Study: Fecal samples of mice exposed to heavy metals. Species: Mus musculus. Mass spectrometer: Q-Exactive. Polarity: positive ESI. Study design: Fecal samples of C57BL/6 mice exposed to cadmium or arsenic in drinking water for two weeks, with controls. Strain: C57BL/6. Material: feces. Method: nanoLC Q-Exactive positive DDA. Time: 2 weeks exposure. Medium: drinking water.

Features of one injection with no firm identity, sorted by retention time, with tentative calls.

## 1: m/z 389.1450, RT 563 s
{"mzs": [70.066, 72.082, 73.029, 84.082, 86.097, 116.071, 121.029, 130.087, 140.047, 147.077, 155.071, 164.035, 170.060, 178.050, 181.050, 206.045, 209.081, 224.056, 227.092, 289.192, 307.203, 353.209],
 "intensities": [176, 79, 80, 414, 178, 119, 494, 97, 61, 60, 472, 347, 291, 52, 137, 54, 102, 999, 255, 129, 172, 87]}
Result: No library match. Formula: undetermined. Neutral losses: C6H10O5 to 227.092, C6H12O6 to 209.081. By mass alone: 147.077 C5H11N2O3+, 116.071 C5H10NO2+, 86.097 C5H12N+, 84.082 C5H10N+, 73.029 C3H5O2+, 72.082 C4H10N+, 70.066 C4H8N+. Often a marker: 86.097 (leucine or isoleucine immonium), 84.082 (lysine or pipecolate immonium), 70.066 (proline immonium); isomers are possible.

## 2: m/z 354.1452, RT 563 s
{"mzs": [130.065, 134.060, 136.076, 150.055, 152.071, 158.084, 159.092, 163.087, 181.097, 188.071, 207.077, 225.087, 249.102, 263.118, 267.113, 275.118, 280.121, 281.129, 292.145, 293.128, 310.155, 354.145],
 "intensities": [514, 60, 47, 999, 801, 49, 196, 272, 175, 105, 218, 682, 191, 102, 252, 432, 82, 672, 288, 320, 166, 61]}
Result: [M+H]+ of C19H19N3O4; a weak lead is Cc1ncc(CO)c(C2NC(C(=O)O)Cc3c2[nH]c2ccccc32)c1O or something close to it. Estimated probability 0.50.
Chance of each structure for C19H19N3O4 [M+H]+: Cc1ncc(CO)c(C2NC(C(=O)O)Cc3c2[nH]c2ccccc32)c1O: 0.40 | Cc1ncc(CO)c(C=NC(Cc2c[nH]c3ccccc23)C(=O)O)c1O: 0.05 | O=C(O)C1=CC(=CC=NC(Cc2c[nH]c3ccccc23)C(=O)O)CCN1: 0.04 | something else: 0.51

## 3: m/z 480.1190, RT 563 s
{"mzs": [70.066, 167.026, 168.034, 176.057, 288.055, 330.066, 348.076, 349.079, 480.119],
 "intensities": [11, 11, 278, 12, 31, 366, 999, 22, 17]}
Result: Best ion formula, uncertain: C19H22N5O8S+. Estimated probability 0.51.

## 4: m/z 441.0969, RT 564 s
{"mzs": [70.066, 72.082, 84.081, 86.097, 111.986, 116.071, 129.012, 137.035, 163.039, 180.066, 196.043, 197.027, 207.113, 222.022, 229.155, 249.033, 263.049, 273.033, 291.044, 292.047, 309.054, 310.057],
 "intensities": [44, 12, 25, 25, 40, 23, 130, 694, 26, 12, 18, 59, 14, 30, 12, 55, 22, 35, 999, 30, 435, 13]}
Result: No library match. Candidate ion formulas, none certain: C18H21N2O9S+ (score 0.54, explains 100%). Top candidate: [M+H]+ of C18H20N2O9S. Neutral losses: C5H8O4 to 309.054.

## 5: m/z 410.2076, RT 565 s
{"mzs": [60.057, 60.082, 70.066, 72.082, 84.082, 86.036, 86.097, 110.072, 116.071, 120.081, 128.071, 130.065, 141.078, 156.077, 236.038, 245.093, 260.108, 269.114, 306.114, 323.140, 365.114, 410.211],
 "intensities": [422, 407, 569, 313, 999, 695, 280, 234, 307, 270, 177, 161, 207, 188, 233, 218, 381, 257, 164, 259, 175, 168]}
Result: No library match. Candidate ion formulas, none certain: C23H28N3O4+ (score 0.48, explains 83%). By mass alone: 141.078 C5H9N4O+, 120.081 C8H10N+, 116.071 C5H10NO2+, 86.097 C5H12N+, 84.082 C5H10N+, 72.082 C4H10N+, 70.066 C4H8N+, 60.082 C3H10N+. Often a marker: 120.081 (phenylalanine immonium), 86.097 (leucine or isoleucine immonium), 84.082 (lysine or pipecolate immonium); isomers are possible.

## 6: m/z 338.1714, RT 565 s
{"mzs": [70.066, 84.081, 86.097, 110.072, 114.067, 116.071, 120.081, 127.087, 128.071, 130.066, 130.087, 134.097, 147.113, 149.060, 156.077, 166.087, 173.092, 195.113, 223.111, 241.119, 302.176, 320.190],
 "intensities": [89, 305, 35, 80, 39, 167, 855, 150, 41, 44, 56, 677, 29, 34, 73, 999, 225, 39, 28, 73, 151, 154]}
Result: Ion C16H24N3O5+, likely [M+H]+ of C16H23N3O5; structure open. Estimated probability 0.87.

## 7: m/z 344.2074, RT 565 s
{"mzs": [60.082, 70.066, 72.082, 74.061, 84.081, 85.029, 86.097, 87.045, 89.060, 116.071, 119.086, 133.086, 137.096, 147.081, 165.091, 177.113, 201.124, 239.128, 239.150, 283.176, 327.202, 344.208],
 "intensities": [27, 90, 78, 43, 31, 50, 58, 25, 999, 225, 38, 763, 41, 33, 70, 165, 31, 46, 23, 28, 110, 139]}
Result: Ion C17H30NO6+, likely [M+H]+ of C17H29NO6; structure open. Estimated probability 0.75.

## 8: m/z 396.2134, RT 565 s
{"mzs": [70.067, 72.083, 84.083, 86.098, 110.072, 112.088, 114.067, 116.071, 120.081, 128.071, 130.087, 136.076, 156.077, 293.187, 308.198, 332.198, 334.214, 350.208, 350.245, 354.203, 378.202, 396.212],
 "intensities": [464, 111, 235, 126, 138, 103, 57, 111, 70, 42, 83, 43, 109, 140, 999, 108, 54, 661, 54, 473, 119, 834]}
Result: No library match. Candidate ion formulas, none certain: C19H30N3O6+ (score 0.68, explains 70%). Top candidate: [M+H]+ of C19H29N3O6. Neutral losses: C2H2O to 354.203, CH2O2 to 350.208, CH2O2 + H2O to 332.198. By mass alone: 156.077 C6H10N3O2+, 120.081 C8H10N+, 116.071 C5H10NO2+.

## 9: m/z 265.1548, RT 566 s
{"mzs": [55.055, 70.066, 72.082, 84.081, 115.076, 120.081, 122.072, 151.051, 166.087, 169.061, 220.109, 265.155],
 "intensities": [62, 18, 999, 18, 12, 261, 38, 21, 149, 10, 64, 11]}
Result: Likely Valylphenylalanine, CC(C)C(N)C(=O)NC(Cc1ccccc1)C(=O)O or a close isomer (C14H20N2O3, [M+H]+). Class: Carboxylic acids and derivatives. Estimated probability 0.76.
Chance of each structure for C14H20N2O3 [M+H]+: Valylphenylalanine, CC(C)C(N)C(=O)NC(Cc1ccccc1)C(=O)O: 0.76 | something else: 0.24

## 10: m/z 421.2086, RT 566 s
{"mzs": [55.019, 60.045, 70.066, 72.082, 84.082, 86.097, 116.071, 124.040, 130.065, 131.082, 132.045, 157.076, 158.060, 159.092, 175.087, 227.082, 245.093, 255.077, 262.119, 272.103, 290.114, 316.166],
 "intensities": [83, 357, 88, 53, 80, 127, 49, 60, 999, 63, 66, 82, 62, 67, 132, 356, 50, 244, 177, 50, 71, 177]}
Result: Best ion formula, uncertain: C20H29N4O6+. Another ion of the same compound would help confirm this. Estimated probability 0.72.

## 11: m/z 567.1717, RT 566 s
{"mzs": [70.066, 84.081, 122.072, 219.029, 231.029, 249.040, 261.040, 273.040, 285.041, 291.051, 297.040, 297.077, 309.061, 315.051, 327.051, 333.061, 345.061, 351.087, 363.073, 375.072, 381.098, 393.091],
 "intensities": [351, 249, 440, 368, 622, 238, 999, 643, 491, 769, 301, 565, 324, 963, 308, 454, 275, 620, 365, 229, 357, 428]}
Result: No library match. Formula: undetermined. By mass alone: 122.072 C6H8N3+, 84.081 C5H10N+, 70.066 C4H8N+. Often a marker: 84.081 (lysine or pipecolate immonium), 70.066 (proline immonium); isomers are possible.

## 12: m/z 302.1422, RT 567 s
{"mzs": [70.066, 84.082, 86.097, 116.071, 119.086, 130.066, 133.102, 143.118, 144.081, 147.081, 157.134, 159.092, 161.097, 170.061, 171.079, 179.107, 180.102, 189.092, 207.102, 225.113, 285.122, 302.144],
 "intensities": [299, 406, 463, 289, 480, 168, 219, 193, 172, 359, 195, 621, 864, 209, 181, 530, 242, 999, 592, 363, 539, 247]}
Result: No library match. Formula: undetermined. By mass alone: 159.092 C10H11N2+, 144.081 C10H10N+, 133.102 C10H13+, 119.086 C9H11+, 116.071 C5H10NO2+, 86.097 C5H12N+, 84.082 C5H10N+, 70.066 C4H8N+. Often a marker: 159.092 (tryptophan immonium), 86.097 (leucine or isoleucine immonium), 84.082 (lysine or pipecolate immonium); isomers are possible.

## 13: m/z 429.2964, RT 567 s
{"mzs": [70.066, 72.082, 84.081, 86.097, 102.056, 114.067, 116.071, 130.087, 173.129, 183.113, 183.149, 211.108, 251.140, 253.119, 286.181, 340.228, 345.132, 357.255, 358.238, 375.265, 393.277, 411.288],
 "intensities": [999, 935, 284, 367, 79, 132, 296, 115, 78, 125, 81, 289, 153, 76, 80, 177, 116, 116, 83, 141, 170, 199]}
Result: Ion C22H41N2O6+, likely [M+H]+ of C22H40N2O6; structure open. Estimated probability 0.81.

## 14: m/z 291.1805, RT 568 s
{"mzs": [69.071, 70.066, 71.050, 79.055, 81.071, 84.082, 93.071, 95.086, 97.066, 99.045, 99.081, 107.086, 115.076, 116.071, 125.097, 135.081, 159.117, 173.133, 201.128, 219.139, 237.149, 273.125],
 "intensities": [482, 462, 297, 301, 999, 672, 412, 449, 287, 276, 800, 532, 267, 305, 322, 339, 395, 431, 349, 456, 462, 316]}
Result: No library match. Formula: undetermined. Neutral losses: 3 H2O to 237.149. By mass alone: 116.071 C5H10NO2+, 99.081 C6H11O+, 95.086 C7H11+, 84.082 C5H10N+, 81.071 C6H9+, 79.055 C6H7+, 70.066 C4H8N+, 69.071 C5H9+. Often a marker: 84.082 (lysine or pipecolate immonium), 70.066 (proline immonium); isomers are possible.

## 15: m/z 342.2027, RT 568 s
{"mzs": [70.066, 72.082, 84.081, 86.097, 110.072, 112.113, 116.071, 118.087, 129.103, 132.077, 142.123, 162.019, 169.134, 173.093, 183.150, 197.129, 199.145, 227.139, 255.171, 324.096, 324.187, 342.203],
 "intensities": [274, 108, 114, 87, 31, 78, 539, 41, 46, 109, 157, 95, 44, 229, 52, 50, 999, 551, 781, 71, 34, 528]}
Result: Ion C16H28N3O5+, likely [M+H]+ of C16H27N3O5; structure open. A better scan would help confirm this. Estimated probability 0.72.

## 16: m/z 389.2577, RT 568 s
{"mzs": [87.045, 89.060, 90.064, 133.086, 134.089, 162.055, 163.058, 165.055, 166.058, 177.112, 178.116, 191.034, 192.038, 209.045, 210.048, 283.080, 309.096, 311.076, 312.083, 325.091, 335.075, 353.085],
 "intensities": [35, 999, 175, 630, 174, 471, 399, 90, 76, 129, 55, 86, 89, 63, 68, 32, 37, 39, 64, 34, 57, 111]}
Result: Best ion formula, uncertain: C16H38NO9+. Class: Organooxygen compounds. The selected precursor is its M+1 isotope peak. Estimated probability 0.88.

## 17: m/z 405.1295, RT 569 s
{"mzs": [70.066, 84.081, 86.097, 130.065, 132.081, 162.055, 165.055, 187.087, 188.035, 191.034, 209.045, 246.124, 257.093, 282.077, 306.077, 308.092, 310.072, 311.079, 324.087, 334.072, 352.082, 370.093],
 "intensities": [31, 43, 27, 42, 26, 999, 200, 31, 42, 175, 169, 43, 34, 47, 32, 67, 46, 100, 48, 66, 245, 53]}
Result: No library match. Candidate ion formulas, none certain: C19H21N2O8+ (score 0.70, explains 97%). Top candidate: [M+H]+ of C19H20N2O8.

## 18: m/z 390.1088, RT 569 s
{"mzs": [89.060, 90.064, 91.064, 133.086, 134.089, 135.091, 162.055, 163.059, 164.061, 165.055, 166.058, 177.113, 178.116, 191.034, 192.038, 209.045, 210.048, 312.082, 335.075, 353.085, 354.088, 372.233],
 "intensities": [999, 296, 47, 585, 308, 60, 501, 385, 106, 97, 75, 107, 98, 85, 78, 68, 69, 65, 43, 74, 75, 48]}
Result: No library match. Formula: undetermined. By mass alone: 89.060 C4H9O2+. Often a marker: 89.060 (polyethylene glycol unit); isomers are possible.

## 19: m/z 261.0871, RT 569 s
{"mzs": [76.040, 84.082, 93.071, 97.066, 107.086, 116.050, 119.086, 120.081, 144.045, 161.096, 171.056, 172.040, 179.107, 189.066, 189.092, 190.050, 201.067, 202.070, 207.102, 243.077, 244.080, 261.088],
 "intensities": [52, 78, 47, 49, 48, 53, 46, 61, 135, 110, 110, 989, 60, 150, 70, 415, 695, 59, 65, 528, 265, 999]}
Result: Tentatively 3-[(2-oxo-1H-quinoline-4-carbonyl)amino]propanoic acid, O=C(O)CCNC(=O)c1cc(=O)[nH]c2ccccc12 (C13H12N2O4, [M+H]+). Class: Quinolines and derivatives. Estimated probability 0.56.
Chance of each structure for C13H12N2O4 [M+H]+: 3-[(2-oxo-1H-quinoline-4-carbonyl)amino]propanoic acid, O=C(O)CCNC(=O)c1cc(=O)[nH]c2ccccc12: 0.56 | something else: 0.44

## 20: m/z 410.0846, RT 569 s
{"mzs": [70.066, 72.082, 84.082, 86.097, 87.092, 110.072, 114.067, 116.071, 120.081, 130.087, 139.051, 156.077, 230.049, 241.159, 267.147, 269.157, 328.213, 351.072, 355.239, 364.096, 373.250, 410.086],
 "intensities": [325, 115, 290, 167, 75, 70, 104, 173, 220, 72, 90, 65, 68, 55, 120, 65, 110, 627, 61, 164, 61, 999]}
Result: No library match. Candidate ion formulas, none certain: C16H16N3O10+ (score 0.23, explains 75%). By mass alone: 139.051 C6H7N2O2+, 120.081 C8H10N+, 116.071 C5H10NO2+, 114.067 C4H8N3O+, 86.097 C5H12N+, 84.082 C5H10N+, 72.082 C4H10N+, 70.066 C4H8N+. Often a marker: 120.081 (phenylalanine immonium), 86.097 (leucine or isoleucine immonium), 84.082 (lysine or pipecolate immonium); isomers are possible.

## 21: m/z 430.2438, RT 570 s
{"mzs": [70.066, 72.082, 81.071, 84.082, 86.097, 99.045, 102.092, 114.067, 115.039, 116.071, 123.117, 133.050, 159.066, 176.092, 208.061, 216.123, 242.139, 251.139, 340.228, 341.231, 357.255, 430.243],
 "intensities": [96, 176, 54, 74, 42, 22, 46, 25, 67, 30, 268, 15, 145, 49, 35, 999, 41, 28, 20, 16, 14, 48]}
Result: Likely COC(=O)CCC(=O)OCCN1C(C)(C)CC(OC(=O)CCC(=O)OC)CC1(C)C (C21H35NO8, [M+H]+). Estimated probability 0.75.
Chance of each structure for C21H35NO8 [M+H]+: COC(=O)CCC(=O)OCCN1C(C)(C)CC(OC(=O)CCC(=O)OC)CC1(C)C: 0.75 | something else: 0.25

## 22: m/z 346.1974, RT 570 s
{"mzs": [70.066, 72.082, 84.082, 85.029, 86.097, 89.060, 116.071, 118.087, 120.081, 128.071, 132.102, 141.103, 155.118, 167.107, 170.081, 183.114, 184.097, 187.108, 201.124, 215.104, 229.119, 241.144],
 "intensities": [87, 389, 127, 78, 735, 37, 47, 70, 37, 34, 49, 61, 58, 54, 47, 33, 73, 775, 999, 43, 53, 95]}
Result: [M+H]+ of C15H27N3O6; a weak lead is Asp-Leu-Val, CC(C)CC(NC(=O)C(N)CC(=O)O)C(=O)NC(C(=O)O)C(C)C or something close to it. Estimated probability 0.52.
Chance of each structure for C15H27N3O6 [M+H]+: Asp-Leu-Val, CC(C)CC(NC(=O)C(N)CC(=O)O)C(=O)NC(C(=O)O)C(C)C: 0.08 | Asp-Ile-Val, CCC(C)C(NC(=O)C(N)CC(=O)O)C(=O)NC(C(=O)O)C(C)C: 0.07 | something else: 0.85
